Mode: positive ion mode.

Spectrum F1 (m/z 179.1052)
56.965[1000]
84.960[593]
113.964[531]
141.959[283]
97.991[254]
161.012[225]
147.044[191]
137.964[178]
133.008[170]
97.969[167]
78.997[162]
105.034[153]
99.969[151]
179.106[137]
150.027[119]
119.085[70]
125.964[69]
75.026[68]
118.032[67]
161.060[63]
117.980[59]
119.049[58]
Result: Likely formula C11H14O2 ([M+H]+, ion C11H15O2+). Much of the strong signal is not assigned to this ion. Retention 1.1 min.

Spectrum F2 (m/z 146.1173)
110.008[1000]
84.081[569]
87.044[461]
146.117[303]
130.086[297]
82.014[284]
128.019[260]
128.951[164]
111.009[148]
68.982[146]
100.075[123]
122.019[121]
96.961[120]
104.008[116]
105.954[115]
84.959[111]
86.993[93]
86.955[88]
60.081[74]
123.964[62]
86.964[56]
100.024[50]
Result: Ion formula probably C7H16NO2+. Much of the strong signal is not assigned to this ion. Retention 1.1 min.

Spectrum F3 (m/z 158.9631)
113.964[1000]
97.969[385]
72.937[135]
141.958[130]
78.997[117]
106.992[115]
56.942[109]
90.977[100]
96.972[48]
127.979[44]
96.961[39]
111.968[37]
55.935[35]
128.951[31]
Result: Likely inorganic or metal-containing ion. Retention 1.1 min.

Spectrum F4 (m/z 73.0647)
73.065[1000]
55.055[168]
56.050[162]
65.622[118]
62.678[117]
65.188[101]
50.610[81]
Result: Likely formula C4H8O ([M+H]+, ion C4H9O+). Retention 1.1 min.

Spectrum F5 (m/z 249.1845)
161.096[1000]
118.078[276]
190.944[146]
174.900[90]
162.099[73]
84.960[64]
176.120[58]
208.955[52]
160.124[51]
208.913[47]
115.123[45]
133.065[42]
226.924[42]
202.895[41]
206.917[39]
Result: Likely formula C16H24O2 ([M+H]+, ion C16H25O2+). Retention 1.1 min.
Peaks:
161.096: C11H13O+ (C5H12O lost)
133.065: C9H9O+ (C7H16O lost)
118.078: C9H10+•

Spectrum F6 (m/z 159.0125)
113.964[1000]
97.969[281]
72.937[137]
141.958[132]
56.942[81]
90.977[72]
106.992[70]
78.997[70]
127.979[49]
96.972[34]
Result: Likely inorganic or metal-containing ion. Retention 1.1 min.

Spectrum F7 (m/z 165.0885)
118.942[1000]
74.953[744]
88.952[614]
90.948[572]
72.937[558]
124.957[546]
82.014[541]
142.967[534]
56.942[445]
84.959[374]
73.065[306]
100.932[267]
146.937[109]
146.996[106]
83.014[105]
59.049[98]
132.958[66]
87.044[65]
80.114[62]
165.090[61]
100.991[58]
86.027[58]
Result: Ion formula probably C8H14NaO2+. Another ion of the same compound would help confirm this. Much of the strong signal is not assigned to this ion. Retention 1.1 min.

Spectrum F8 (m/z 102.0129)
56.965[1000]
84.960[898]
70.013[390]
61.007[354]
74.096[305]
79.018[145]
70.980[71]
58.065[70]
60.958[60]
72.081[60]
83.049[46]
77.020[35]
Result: No confident formula. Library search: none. Retention 1.1 min.

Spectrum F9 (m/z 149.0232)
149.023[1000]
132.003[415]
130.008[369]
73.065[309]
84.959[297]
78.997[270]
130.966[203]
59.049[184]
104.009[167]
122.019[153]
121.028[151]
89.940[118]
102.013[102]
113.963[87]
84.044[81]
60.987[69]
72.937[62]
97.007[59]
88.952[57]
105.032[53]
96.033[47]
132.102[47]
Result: Ion formula probably C8H5O3+. A better scan would help confirm this. Much of the strong signal is not assigned to this ion. Retention 1.2 min.

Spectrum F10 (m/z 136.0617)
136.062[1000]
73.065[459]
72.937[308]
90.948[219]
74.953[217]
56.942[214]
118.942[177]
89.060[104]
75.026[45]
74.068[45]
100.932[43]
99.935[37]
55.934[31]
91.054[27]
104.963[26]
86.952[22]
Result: Ion formula probably C5H6N5+. Much of the strong signal is not assigned to this ion. Retention 1.2 min.

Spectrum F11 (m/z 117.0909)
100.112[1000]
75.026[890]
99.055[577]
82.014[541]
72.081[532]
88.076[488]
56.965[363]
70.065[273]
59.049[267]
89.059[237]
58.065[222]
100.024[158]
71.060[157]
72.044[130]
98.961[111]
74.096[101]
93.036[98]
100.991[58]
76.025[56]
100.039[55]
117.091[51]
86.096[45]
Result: Mass differences fit C2H4 to 89.059. By mass alone: 89.059 C4H9O2+, 88.076 C4H10NO+, 72.081 C4H10N+, 72.044 C3H6NO+, 71.060 C3H7N2+, 70.065 C4H8N+, 59.049 C3H7O+, 58.065 C3H8N+. Often a marker: 89.059 (polyethylene glycol unit), 70.065 (proline immonium); isomers are possible. No confident formula. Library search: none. Retention 1.2 min.

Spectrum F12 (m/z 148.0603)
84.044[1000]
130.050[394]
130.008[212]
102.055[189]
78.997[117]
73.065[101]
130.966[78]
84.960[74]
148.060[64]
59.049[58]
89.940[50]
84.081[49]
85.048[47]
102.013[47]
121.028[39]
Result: [M+H]+ of C5H9NO4, probably glutamic acid, NC(CCC(=O)O)C(=O)O. A better scan would help confirm this. Retention 1.2 min.
Peaks:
148.060: C5H10NO4+ precursor
130.050: C5H8NO3+ (H2O lost)
102.055: C4H8NO2+ (CH2O2 lost)
84.044: C4H6NO+ (CH2O2 + H2O lost)
73.065: C4H9O+ (CHNO3 lost)
59.049: C3H7O+ (C2H3NO3 lost)
Candidates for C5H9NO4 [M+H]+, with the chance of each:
glutamic acid, NC(CCC(=O)O)C(=O)O: 86%
other: 14%

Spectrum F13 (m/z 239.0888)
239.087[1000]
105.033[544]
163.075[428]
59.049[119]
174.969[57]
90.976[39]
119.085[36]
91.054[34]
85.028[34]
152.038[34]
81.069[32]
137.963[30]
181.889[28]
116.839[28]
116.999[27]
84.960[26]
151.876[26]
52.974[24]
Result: [M+Na]+ of C10H16O5; best candidate, uncertain: Lactone G (AA-DEG), O=C1CCCCC(=O)OCCOCCO1. Another ion of the same compound would help confirm this. Retention 1.2 min.
Peaks:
239.087: C10H16NaO5+ precursor
163.075: C10H11O2+ (H5NaO3 lost)
119.085: C9H11+ (CH5NaO5 lost)
105.033: C7H5O+ (C3H11NaO4 lost)
91.054: C7H7+ (C3H9NaO5 lost)
85.028: C4H5O2+ (C6H11NaO3 lost)
81.069: C6H9+ (C4H7NaO5 lost)
59.049: C3H7O+ (C7H9NaO4 lost)

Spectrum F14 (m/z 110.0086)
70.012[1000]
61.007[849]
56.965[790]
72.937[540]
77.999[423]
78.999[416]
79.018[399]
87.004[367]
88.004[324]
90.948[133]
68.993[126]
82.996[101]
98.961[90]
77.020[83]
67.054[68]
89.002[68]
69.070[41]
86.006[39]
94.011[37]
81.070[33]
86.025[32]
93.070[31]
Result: No confident formula. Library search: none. Retention 1.2 min.

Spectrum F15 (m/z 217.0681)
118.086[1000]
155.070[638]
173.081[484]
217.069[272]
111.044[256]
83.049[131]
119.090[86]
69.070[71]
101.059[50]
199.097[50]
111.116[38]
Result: Composition C7H14NaO6+; not identified further. Another ion of the same compound would help confirm this. Retention 1.2 min.

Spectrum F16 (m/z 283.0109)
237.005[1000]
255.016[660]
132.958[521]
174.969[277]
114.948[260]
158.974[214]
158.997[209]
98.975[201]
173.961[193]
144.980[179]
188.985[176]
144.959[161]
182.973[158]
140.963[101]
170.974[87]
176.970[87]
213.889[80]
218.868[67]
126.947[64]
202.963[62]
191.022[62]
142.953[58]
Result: Likely inorganic or metal-containing ion. Retention 1.2 min.

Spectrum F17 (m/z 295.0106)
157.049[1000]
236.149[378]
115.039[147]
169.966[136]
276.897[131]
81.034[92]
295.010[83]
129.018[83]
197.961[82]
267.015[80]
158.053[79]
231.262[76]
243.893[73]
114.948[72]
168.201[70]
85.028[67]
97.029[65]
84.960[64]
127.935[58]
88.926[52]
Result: By mass alone: 115.039 C5H7O3+, 97.029 C5H5O2+, 85.028 C4H5O2+, 81.034 C5H5O+. No confident formula. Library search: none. Retention 1.2 min.

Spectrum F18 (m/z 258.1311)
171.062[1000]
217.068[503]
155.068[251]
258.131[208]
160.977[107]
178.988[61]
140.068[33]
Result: Ion formula probably C10H21NNaO5+. Another ion of the same compound would help confirm this. Retention 1.2 min.
Peaks:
258.131: C10H21NNaO5+ precursor
171.062: C6H12NaO4+ (C4H9NO lost)
155.068: C6H12NaO3+ (C4H9NO2 lost)

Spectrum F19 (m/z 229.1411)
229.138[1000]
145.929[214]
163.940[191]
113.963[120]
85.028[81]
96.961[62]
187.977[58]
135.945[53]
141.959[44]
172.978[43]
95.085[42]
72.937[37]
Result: By mass alone: 95.085 C7H11+, 85.028 C4H5O2+. No confident formula. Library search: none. Retention 1.3 min.

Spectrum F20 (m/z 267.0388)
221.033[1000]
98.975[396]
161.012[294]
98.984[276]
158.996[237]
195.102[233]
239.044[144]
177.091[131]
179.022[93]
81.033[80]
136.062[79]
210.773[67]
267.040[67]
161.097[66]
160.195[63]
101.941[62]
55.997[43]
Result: Probably not a sample metabolite as such: calcium adduct ion, CaC7H15O8+. Retention 1.3 min.

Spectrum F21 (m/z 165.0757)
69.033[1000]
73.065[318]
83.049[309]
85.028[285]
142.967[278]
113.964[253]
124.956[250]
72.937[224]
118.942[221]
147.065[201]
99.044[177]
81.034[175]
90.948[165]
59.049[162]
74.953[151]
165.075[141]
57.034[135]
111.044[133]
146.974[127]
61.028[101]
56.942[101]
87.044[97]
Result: Likely formula C6H12O5 ([M+H]+, ion C6H13O5+). Retention 1.3 min.
Peaks:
165.075: C6H13O5+ precursor
147.065: C6H11O4+ (H2O lost)
111.044: C6H7O2+ (3 H2O lost)
99.044: C5H7O2+ (CH6O3 lost)
87.044: C4H7O2+ (C2H6O3 lost)
85.028: C4H5O2+ (C2H8O3 lost)
83.049: C5H7O+ (CH6O4 lost)
81.034: C5H5O+ (CH8O4 lost)
73.065: C4H9O+ (C2H4O4 lost)
69.033: C4H5O+ (C2H8O4 lost)
61.028: C2H5O2+ (C4H8O3 lost)
59.049: C3H7O+ (C3H6O4 lost)
57.034: C3H5O+ (C3H8O4 lost)
Candidates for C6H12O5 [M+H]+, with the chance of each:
2-[(1R)-1,2-dihydroxyethyl]oxolane-3,4-diol, OCC(O)C1OCC(O)C1O: 22%
1,5-anhydro-glucitol, OCC1OCC(O)C(O)C1O: 10%
5-(hydroxymethyl)oxane-2,3,4-triol, OCC1COC(O)C(O)C1O: 3%
other: 65%

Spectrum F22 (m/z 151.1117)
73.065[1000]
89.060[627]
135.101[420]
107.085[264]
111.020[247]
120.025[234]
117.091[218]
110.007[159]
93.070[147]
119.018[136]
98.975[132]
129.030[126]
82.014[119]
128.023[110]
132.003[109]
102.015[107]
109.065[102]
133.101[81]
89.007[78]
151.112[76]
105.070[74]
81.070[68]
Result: Ion formula probably C10H15O+. A better scan would help confirm this. Much of the strong signal is not assigned to this ion. Retention 1.3 min.

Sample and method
Organisms in the study include: Aspergillaceae sp., Meruliaceae sp.
MS platform: Q Exactive Plus
Preparation in this study: Swabs extracted in ethanol, dried and reconstituted in 5% acetonitrile/water with 0.1% formic acid; wood shavings (20 mg) extracted in 50/50 methanol/water overnight; reversed-phase LC-MS/MS on Q Exactive Plus.
Run details: extract: ethanol swab extract; material: surface swab of wetted wood coupon (microbial growth); method: reverse phase LC-MS/MS, Q Exactive Plus
Project: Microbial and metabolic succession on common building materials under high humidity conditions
